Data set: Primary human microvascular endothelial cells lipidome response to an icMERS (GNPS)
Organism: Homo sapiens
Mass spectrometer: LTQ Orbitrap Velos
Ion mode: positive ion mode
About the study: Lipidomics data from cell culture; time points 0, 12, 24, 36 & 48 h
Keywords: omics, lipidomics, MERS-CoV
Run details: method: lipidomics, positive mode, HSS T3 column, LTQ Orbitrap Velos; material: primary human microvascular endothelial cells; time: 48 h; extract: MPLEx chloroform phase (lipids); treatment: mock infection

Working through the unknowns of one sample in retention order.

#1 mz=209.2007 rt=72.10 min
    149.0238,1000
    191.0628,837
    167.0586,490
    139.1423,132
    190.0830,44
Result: The ion is C13H25N2+. This scan alone may not settle the call. Much of the strong signal is not assigned to this ion.

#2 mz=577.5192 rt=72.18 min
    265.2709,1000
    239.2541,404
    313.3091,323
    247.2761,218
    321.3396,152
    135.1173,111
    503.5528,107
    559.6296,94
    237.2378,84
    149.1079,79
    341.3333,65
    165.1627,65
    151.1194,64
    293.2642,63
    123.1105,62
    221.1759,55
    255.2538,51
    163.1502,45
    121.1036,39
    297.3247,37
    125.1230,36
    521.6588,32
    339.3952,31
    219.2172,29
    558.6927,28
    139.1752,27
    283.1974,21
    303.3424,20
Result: Ion formula probably C37H69O4+.

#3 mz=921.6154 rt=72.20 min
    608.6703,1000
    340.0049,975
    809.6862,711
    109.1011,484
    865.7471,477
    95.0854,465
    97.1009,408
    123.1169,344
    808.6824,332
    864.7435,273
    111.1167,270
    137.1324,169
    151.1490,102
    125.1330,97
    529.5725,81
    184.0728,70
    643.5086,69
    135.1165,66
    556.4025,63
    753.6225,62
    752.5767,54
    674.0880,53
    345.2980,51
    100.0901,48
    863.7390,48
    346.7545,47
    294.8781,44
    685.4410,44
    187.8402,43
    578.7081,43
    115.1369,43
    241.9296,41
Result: Small ions: 151.1490 C11H19+, 137.1324 C10H17+, 135.1165 C10H15+, 125.1330 C9H17+, 123.1169 C9H15+, 111.1167 C8H15+, 109.1011 C8H13+, 97.1009 C7H13+, 95.0854 C7H11+.

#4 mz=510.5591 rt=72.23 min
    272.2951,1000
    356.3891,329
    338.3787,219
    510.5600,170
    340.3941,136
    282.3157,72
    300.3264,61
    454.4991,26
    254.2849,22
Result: Likely formula C34H72NO ([M]+, ion C34H72NO+).
Peaks: 272.2951 = C17H38NO+; 282.3157 = C19H40N+; 300.3264 = C19H42NO+; 338.3787 = C23H48N+; 340.3941 = C23H50N+; 356.3891 = C23H50NO+; 510.5600 = C34H72NO+ precursor
Structure candidates for C34H72NO [M]+, most likely first: CCCCCCCCCCCCCCCCC[N+](CCO)(CCCC)CCCCCCCCCCC (in silico): 14%; other: 86%

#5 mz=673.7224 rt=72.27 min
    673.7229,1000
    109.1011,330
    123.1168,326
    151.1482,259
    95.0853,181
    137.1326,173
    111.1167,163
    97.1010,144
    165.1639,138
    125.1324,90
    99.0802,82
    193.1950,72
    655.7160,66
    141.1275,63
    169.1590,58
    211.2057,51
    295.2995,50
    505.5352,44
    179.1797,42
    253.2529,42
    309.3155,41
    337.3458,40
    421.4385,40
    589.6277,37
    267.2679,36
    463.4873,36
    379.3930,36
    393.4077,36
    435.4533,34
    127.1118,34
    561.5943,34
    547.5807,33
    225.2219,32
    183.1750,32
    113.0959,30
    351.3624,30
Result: Candidate ion formulas, none certain: C47H93O+ (96% of fragment height). Top candidate: [M+H]+ of C47H92O. If C47H93O+: fragments: 589.6277 C41H81O+, 561.5943 C39H77O+, 547.5807 C38H75O+, 505.5352 C35H69O+, 463.4873 C32H63O+, 421.4385 C29H57O+, 393.4077 C27H53O+, 379.3930 C26H51O+, 351.3624 C24H47O+, 337.3458 C23H45O+, 309.3155 C21H41O+, 295.2995 C20H39O+, 267.2679 C18H35O+, 253.2529 C17H33O+, 225.2219 C15H29O+, 211.2057 C14H27O+, 193.1950 C14H25+, 183.1750 C12H23O+, 179.1797 C13H23+, 169.1590 C11H21O+, 165.1639 C12H21+, 151.1482 C11H19+, 141.1275 C9H17O+, 137.1326 C10H17+, 127.1118 C8H15O+, 125.1324 C9H17+, 123.1168 C9H15+, 113.0959 C7H13O+, 111.1167 C8H15+, 109.1011 C8H13+, 99.0802 C6H11O+, 97.1010 C7H13+, 95.0853 C7H11+.

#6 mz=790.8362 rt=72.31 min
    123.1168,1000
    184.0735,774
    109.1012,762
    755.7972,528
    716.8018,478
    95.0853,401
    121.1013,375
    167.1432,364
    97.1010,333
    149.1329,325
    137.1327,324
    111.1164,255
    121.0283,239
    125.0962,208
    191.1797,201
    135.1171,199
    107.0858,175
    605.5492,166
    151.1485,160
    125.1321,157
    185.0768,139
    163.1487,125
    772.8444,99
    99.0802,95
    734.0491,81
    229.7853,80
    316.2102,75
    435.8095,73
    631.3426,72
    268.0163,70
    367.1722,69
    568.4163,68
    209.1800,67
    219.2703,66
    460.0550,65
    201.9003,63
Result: Losses from the precursor: H2O + NH3 to 755.7972. Small ions: 163.1487 C12H19+, 151.1485 C11H19+, 149.1329 C11H17+, 137.1327 C10H17+, 135.1171 C10H15+, 125.1321 C9H17+, 123.1168 C9H15+, 121.1013 C9H13+, 111.1164 C8H15+, 109.1012 C8H13+, 107.0858 C8H11+, 97.1010 C7H13+, 95.0853 C7H11+.

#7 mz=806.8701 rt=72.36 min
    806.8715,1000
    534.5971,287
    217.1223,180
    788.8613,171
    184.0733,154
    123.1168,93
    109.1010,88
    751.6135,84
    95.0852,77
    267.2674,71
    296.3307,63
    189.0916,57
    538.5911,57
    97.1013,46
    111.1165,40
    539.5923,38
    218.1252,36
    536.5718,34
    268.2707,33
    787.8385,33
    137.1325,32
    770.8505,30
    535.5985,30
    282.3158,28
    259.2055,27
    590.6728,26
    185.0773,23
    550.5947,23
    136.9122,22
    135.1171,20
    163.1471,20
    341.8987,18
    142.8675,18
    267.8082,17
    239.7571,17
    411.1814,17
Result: Losses from the precursor: H2O to 788.8613, 2 H2O to 770.8505. Small ions: 137.1325 C10H17+, 135.1171 C10H15+, 123.1168 C9H15+, 111.1165 C8H15+, 109.1010 C8H13+, 97.1013 C7H13+, 95.0852 C7H11+.

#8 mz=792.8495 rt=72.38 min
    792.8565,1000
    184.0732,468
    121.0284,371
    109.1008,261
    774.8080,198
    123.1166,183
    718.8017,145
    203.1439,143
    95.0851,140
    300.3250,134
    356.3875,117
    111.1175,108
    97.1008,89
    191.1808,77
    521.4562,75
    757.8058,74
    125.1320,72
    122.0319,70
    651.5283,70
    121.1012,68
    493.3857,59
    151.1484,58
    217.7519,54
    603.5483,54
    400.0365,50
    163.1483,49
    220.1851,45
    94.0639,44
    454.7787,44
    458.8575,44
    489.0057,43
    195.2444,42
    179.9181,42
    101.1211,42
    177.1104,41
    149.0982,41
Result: Small ions: 163.1483 C12H19+, 151.1484 C11H19+, 125.1320 C9H17+, 123.1166 C9H15+, 121.1012 C9H13+, 111.1175 C8H15+, 109.1008 C8H13+, 97.1008 C7H13+, 95.0851 C7H11+.
